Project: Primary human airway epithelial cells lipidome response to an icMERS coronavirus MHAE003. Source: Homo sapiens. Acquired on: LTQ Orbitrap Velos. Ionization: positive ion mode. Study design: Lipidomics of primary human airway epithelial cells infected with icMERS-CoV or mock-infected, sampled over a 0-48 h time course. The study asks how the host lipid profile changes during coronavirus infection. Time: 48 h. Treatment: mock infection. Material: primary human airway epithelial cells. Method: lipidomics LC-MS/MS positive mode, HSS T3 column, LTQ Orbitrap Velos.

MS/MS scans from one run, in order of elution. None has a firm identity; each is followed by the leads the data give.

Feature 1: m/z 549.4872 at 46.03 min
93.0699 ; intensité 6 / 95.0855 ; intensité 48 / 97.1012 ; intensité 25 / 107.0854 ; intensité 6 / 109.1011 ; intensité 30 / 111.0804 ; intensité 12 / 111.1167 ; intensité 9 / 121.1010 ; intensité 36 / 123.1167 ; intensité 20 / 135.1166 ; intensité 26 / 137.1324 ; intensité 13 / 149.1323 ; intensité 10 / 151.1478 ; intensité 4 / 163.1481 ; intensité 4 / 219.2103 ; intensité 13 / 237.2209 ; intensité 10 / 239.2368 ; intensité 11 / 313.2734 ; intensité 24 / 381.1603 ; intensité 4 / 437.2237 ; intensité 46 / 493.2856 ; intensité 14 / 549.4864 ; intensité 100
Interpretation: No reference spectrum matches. No confident formula. Fragments with one fitting formula: 163.1481 C12H19+, 151.1478 C11H19+, 149.1323 C11H17+, 137.1324 C10H17+, 135.1166 C10H15+, 123.1167 C9H15+, 121.1010 C9H13+, 111.1167 C8H15+, 109.1011 C8H13+, 107.0854 C8H11+, 97.1012 C7H13+, 95.0855 C7H11+, 93.0699 C7H9+.

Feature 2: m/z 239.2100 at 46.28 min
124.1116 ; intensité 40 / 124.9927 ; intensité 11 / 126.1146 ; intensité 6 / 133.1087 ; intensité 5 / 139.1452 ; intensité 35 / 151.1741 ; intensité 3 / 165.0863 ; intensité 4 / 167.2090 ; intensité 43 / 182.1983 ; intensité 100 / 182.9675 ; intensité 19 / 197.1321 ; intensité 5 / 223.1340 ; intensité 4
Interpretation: The ion is C14H27N2O+. This scan alone may not settle the call. Some main peaks are unassigned, so the spectrum may be mixed.

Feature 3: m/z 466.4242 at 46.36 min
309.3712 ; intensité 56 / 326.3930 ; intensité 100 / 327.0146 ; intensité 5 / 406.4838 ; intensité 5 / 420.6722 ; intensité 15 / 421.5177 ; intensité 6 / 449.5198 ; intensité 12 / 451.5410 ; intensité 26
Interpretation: The ion is C29H56NO3+. This scan alone may not settle the call.

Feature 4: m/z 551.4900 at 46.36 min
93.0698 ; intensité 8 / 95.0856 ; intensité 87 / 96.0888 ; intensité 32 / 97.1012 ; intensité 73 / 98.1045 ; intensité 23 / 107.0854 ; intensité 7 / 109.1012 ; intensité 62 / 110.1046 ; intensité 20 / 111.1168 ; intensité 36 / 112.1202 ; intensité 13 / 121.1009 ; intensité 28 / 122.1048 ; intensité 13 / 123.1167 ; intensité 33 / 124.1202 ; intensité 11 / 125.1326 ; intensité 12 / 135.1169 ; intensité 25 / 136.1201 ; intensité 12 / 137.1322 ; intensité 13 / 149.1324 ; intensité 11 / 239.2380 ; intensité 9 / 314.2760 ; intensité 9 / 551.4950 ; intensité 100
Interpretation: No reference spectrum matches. No confident formula. Fragments with one fitting formula: 149.1324 C11H17+, 137.1322 C10H17+, 135.1169 C10H15+, 125.1326 C9H17+, 123.1167 C9H15+, 121.1009 C9H13+, 111.1168 C8H15+, 109.1012 C8H13+, 107.0854 C8H11+, 97.1012 C7H13+, 95.0856 C7H11+, 93.0698 C7H9+.

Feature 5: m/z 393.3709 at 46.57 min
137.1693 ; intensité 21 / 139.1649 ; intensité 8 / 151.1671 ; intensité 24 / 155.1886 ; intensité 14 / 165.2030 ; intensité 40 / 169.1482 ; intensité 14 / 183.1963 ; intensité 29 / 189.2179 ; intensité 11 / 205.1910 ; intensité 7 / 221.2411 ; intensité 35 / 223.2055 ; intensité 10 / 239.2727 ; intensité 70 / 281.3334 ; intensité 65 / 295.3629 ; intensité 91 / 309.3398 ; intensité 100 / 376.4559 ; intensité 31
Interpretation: Tentative composition C26H49O2+. This scan alone may not settle the call. Some main peaks are unassigned, so the spectrum may be mixed.

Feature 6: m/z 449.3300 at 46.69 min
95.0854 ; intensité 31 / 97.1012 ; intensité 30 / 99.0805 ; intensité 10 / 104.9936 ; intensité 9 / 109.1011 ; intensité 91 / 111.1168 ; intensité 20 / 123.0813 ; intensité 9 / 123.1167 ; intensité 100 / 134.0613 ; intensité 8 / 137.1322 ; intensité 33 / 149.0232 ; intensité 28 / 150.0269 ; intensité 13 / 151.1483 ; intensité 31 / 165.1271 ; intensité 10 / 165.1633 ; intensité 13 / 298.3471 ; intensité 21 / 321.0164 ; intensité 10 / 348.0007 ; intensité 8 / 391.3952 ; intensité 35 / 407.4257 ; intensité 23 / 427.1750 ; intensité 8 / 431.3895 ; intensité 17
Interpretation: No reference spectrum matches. No confident formula. Fragments with one fitting formula: 165.1633 C12H21+, 151.1483 C11H19+, 137.1322 C10H17+, 123.1167 C9H15+, 123.0813 C8H11O+, 111.1168 C8H15+, 109.1011 C8H13+, 97.1012 C7H13+, 95.0854 C7H11+.

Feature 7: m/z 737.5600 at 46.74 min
91.0544 ; intensité 6 (C7H7+) / 93.0698 ; intensité 11 (C7H9+) / 95.0855 ; intensité 31 (C7H11+) / 97.1012 ; intensité 8 (C7H13+) / 98.9842 ; intensité 26 (H4O4P+) / 105.0703 ; intensité 6 (C8H9+) / 107.0853 ; intensité 7 (C8H11+) / 109.1010 ; intensité 15 (C8H13+) / 119.0854 ; intensité 6 (C9H11+) / 121.1012 ; intensité 15 (C9H13+) / 123.1163 ; intensité 6 (C9H15+) / 133.1012 ; intensité 8 (C10H13+) / 135.1166 ; intensité 9 (C10H15+) / 136.9994 ; intensité 9 (C3H6O4P+) / 147.1159 ; intensité 5 (C11H15+) / 149.1315 ; intensité 7 (C11H17+) / 155.0101 ; intensité 100 (C3H8O5P+) / 161.1322 ; intensité 4 (C12H17+) / 184.0727 ; intensité 16 (C5H15NO4P+) / 195.0403 ; intensité 5 / 211.0361 ; intensité 28 / 245.2256 ; intensité 5 (C18H29+)
Interpretation: A weak lead: PE-Cer 40:5;O2, C42H77N2O6P, [M+H]+.

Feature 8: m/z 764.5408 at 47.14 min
95.0858 ; intensité 7 (C7H11+) / 105.0698 ; intensité 4 / 107.0859 ; intensité 5 (C8H11+) / 109.1011 ; intensité 5 (C8H13+) / 133.1718 ; intensité 3 / 155.0101 ; intensité 6 (C3H8O5P+) / 158.1424 ; intensité 3 / 168.7913 ; intensité 3 / 184.0732 ; intensité 100 (C5H15NO4P+) / 184.1305 ; intensité 4 / 185.0767 ; intensité 9 / 186.0762 ; intensité 6 / 227.1991 ; intensité 5 (C14H27O2+) / 287.1587 ; intensité 4 / 311.2960 ; intensité 5 (C20H39O2+) / 375.2534 ; intensité 10 (C23H35O4+) / 512.3795 ; intensité 4 / 623.5008 ; intensité 16 (C34H72O7P+) / 629.0126 ; intensité 3
Interpretation: Probably PS 34:0, C40H78NO10P, as [M+H]+.

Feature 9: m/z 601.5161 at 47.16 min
91.0544 ; intensité 8 (C7H7+) / 93.0699 ; intensité 28 (C7H9+) / 95.0856 ; intensité 100 (C7H11+) / 97.1012 ; intensité 27 (C7H13+) / 105.0698 ; intensité 5 (C8H9+) / 107.0855 ; intensité 23 (C8H11+) / 109.1012 ; intensité 54 (C8H13+) / 111.0805 ; intensité 4 (C7H11O+) / 111.1167 ; intensité 7 (C8H15+) / 119.0855 ; intensité 5 (C9H11+) / 121.1011 ; intensité 41 (C9H13+) / 123.1167 ; intensité 27 (C9H15+) / 133.1010 ; intensité 6 (C10H13+) / 135.1167 ; intensité 33 (C10H15+) / 137.1325 ; intensité 11 (C10H17+) / 147.1167 ; intensité 6 (C11H15+) / 149.1323 ; intensité 17 (C11H17+) / 151.1484 ; intensité 5 (C11H19+) / 161.1327 ; intensité 5 (C12H17+) / 163.1479 ; intensité 7 (C12H19+) / 265.2522 ; intensité 4 / 601.5182 ; intensité 11 (C39H69O4+ precursor)
Interpretation: Ion C39H69O4+, likely [M+H-H2O]+ of C39H70O5; structure open.

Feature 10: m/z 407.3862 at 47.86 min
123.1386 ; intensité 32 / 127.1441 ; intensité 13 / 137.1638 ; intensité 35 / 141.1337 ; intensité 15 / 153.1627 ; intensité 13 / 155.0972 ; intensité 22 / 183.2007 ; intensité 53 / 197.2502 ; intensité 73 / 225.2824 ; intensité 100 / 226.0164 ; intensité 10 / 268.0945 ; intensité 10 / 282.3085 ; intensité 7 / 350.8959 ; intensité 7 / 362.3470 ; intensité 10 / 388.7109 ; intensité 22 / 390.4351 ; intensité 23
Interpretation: The ion is C27H51O2+. This scan alone may not settle the call. Some main peaks are unassigned, so the spectrum may be mixed.

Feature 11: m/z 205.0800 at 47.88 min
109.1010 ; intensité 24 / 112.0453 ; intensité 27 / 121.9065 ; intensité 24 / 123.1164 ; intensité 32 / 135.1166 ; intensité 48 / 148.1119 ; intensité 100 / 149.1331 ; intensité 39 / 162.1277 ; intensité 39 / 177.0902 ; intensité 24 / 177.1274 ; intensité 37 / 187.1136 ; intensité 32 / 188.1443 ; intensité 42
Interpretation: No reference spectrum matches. No confident formula.

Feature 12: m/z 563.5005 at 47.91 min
93.0700 ; intensité 11 (C7H9+) / 95.0855 ; intensité 77 (C7H11+) / 97.1012 ; intensité 38 (C7H13+) / 107.0855 ; intensité 11 (C8H11+) / 109.1011 ; intensité 54 (C8H13+) / 111.1168 ; intensité 16 (C8H15+) / 121.1010 ; intensité 30 (C9H13+) / 123.1167 ; intensité 27 (C9H15+) / 135.1167 ; intensité 32 (C10H15+) / 137.1324 ; intensité 14 (C10H17+) / 149.1322 ; intensité 15 (C11H17+) / 151.1482 ; intensité 10 (C11H19+) / 153.1273 ; intensité 5 (C10H17O+) / 163.1480 ; intensité 7 (C12H19+) / 165.1634 ; intensité 4 (C12H21+) / 225.2200 ; intensité 4 (C15H29O+) / 233.2252 ; intensité 5 (C17H29+) / 237.2211 ; intensité 6 (C16H29O+) / 239.2370 ; intensité 10 (C16H31O+) / 251.2366 ; intensité 18 (C17H31O+) / 265.2520 ; intensité 6 (C18H33O+) / 563.5032 ; intensité 100 (C36H67O4+ precursor)
Interpretation: Tentative composition C36H67O4+.

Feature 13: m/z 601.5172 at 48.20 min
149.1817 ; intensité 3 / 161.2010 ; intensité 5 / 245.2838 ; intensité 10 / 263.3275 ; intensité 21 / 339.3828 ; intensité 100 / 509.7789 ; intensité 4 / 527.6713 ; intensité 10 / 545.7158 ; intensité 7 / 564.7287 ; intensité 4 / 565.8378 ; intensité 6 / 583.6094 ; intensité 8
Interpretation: Tentative composition C39H69O4+. This scan alone may not settle the call.

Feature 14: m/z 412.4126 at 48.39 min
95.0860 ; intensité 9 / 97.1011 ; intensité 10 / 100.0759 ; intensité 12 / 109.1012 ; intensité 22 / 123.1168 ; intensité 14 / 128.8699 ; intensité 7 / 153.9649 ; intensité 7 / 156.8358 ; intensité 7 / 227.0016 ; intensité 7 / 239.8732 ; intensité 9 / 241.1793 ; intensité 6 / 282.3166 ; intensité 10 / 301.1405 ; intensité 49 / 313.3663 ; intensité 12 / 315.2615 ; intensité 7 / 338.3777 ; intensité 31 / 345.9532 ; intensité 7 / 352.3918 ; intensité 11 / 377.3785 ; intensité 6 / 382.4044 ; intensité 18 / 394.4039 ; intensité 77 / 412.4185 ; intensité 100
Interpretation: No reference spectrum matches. No confident formula. Precursor loses H2O to 394.4039, CH2O to 382.4044, C2H4O2 to 352.3918. Fragments with one fitting formula: 123.1168 C9H15+, 109.1012 C8H13+, 97.1011 C7H13+, 95.0860 C7H11+.

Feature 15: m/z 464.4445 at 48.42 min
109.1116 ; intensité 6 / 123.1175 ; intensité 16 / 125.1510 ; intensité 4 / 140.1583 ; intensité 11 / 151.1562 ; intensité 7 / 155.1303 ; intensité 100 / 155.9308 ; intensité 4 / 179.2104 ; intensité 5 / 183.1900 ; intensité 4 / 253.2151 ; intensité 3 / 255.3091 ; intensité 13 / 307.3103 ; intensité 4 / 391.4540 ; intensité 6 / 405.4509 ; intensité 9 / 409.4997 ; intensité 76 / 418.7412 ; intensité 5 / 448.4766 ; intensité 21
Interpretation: Tentative composition C30H58NO2+. This scan alone may not settle the call.

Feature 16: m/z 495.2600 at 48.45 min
95.0857 ; intensité 4 (C7H11+) / 99.0917 ; intensité 7 / 109.1011 ; intensité 4 / 123.1170 ; intensité 3 / 140.1433 ; intensité 4 / 169.1330 ; intensité 4 / 327.0777 ; intensité 3 / 383.1399 ; intensité 34 (C22H24O4P+) / 439.2031 ; intensité 100 (C26H32O4P+) / 495.2674 ; intensité 19 (C30H40O4P+ precursor)
Interpretation: Tentatively tris(4-tert-butylphenyl) phosphate, CC(C)(C)c1ccc(OP(=O)(Oc2ccc(C(C)(C)C)cc2)Oc2ccc(C(C)(C)C)cc2)cc1 (C30H39O4P, [M+H]+). Likely class: Organic phosphoric acids and derivatives.
Chance of each structure for C30H39O4P [M+H]+: tris(4-tert-butylphenyl) phosphate, CC(C)(C)c1ccc(OP(=O)(Oc2ccc(C(C)(C)C)cc2)Oc2ccc(C(C)(C)C)cc2)cc1: 50% | Tris(tert-butylphenyl) phosphate, CC(C)(C)c1ccccc1OP(=O)(Oc1ccccc1C(C)(C)C)Oc1ccccc1C(C)(C)C: 9% | tris[4-(2-methylpropyl)phenyl] phosphate, CC(C)Cc1ccc(OP(=O)(Oc2ccc(CC(C)C)cc2)Oc2ccc(CC(C)C)cc2)cc1: 6% | not listed: 35%

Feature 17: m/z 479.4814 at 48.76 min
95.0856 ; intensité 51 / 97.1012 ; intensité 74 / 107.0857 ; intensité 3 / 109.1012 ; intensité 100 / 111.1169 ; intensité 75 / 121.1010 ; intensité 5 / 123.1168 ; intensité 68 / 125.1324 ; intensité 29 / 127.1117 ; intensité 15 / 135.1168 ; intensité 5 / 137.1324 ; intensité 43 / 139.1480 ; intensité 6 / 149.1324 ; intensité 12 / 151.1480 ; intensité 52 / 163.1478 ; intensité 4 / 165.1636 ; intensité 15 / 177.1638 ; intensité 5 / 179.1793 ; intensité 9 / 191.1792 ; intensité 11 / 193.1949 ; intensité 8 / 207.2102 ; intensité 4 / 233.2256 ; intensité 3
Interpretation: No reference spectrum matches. Candidate ion formulas, none certain: C32H63O2+ (score 0.75, explains 100%). Under C32H63O2+: fragment formulas: 193.1949 C14H25+, 191.1792 C14H23+, 179.1793 C13H23+, 177.1638 C13H21+, 165.1636 C12H21+, 163.1478 C12H19+, 151.1480 C11H19+, 149.1324 C11H17+, 139.1480 C10H19+, 137.1324 C10H17+, 135.1168 C10H15+, 127.1117 C8H15O+, 125.1324 C9H17+, 123.1168 C9H15+, 121.1010 C9H13+, 111.1169 C8H15+, 109.1012 C8H13+, 97.1012 C7H13+, 95.0856 C7H11+.

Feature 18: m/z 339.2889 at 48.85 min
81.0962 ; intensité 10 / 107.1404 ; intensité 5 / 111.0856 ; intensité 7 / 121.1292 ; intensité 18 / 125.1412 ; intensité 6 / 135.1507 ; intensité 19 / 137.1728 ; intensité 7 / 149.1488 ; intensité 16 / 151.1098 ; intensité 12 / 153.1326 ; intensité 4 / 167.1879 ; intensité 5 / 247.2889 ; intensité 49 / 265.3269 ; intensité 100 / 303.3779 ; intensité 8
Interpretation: The ion is C21H39O3+. This scan alone may not settle the call. Some main peaks are unassigned, so the spectrum may be mixed.

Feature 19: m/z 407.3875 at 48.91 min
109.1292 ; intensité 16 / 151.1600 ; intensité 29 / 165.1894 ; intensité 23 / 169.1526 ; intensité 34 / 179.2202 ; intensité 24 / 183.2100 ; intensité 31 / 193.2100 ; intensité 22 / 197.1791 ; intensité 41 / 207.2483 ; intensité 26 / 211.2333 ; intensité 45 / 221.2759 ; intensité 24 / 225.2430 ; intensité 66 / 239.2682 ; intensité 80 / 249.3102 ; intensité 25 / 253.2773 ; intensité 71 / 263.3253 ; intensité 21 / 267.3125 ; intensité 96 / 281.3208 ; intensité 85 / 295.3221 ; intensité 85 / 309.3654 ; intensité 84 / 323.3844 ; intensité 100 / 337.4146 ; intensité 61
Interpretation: The ion is C27H51O2+. This scan alone may not settle the call. Some main peaks are unassigned, so the spectrum may be mixed.

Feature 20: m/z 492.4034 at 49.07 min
95.0857 ; intensité 10 (C7H11+) / 97.1009 ; intensité 5 (C7H13+) / 109.0765 ; intensité 5 / 109.1011 ; intensité 16 (C8H13+) / 121.1019 ; intensité 7 (C9H13+) / 135.1170 ; intensité 6 (C10H15+) / 149.0231 ; intensité 19 (C8H5O3+) / 149.1315 ; intensité 5 (C11H17+) / 184.0712 ; intensité 6 / 195.1367 ; intensité 10 (C12H19O2+) / 236.2368 ; intensité 34 (C16H30N+) / 252.2678 ; intensité 14 (C17H34N+) / 254.2468 ; intensité 8 (C16H32NO+) / 256.2994 ; intensité 86 (C17H38N+) / 264.2682 ; intensité 100 (C18H34N+) / 270.3153 ; intensité 17 (C18H40N+) / 271.3188 ; intensité 7 / 282.2804 ; intensité 16 (C18H36NO+) / 306.3193 ; intensité 5 / 418.3683 ; intensité 24 (C27H48NO2+) / 446.4355 ; intensité 30 / 474.4269 ; intensité 46
Interpretation: Tentative composition C30H54NO4+. The call may need more than this one scan.

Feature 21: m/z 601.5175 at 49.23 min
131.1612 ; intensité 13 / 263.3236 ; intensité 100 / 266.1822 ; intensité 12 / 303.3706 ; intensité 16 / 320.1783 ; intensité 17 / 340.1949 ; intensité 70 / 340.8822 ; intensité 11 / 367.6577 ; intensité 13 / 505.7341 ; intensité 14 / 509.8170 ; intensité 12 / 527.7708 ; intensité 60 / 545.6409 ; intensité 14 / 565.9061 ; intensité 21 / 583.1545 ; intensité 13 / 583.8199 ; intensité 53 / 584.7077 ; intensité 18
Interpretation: Tentative composition C39H69O4+. This scan alone may not settle the call.

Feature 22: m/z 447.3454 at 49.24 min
121.0283 ; intensité 9 (C7H5O2+) / 149.0232 ; intensité 63 (C8H5O3+) / 149.0595 ; intensité 100 (C9H9O2+) / 161.0958 ; intensité 10 (C11H13O+) / 179.1064 ; intensité 21 (C11H15O2+) / 429.3723 ; intensité 14
Interpretation: Tentative composition C28H47O4+.
